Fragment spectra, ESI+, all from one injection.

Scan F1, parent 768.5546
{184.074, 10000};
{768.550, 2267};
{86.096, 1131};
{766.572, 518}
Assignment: Likely formula C43H78NO8P ([M+H]+, ion C43H79NO8P+). Likely class: Glycerophospholipids. Estimated probability 0.86. Retention time: 972 s.
Peak assignments: 768.550: precursor | 184.074: C5H15NO4P+ | 86.096: C5H12N+

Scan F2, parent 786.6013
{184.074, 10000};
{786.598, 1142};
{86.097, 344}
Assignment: Composition C44H85NO8P+; not identified further. Estimated probability 1.00. Retention time: 1380 s.
Peak assignments: 786.598: precursor | 184.074: C5H15NO4P+

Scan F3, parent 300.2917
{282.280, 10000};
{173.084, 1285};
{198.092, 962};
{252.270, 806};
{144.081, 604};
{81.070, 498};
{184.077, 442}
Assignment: Tentatively the lipid SPB 18:1;O2 (C18H37NO2, [M+H]+). Estimated probability 0.56. Retention time: 652 s.
Peak assignments: 282.280: C18H36NO+ | 252.270: C17H34N+ | 81.070: C6H9+

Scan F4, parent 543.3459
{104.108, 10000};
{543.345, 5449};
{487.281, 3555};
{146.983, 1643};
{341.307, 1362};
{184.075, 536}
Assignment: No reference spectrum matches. Tentative formulas, best first: C31H47N2O6+ (score 0.09, explains 84%). Small ions: 104.108 C5H14NO+. Commonly read as 104.108 (choline), though other structures fit. Retention time: 779 s.

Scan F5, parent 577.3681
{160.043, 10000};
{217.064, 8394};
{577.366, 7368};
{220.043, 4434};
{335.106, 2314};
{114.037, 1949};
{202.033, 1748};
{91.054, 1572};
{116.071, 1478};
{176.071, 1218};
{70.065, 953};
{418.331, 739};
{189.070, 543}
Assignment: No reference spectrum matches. No formula scored well. Small ions: 116.071 C5H10NO2+, 91.054 C7H7+, 70.065 C4H8N+. Commonly read as 91.054 (benzyl or tropylium), though other structures fit. Retention time: 1041 s.

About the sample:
Species: Mus musculus
Acquired on: impact II
Preparation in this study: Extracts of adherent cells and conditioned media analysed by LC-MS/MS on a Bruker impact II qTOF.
Time: 3 h post exposure
Treatment: exposed to B. thailandensis
Strain: LA-4
Material: conditioned medium
Data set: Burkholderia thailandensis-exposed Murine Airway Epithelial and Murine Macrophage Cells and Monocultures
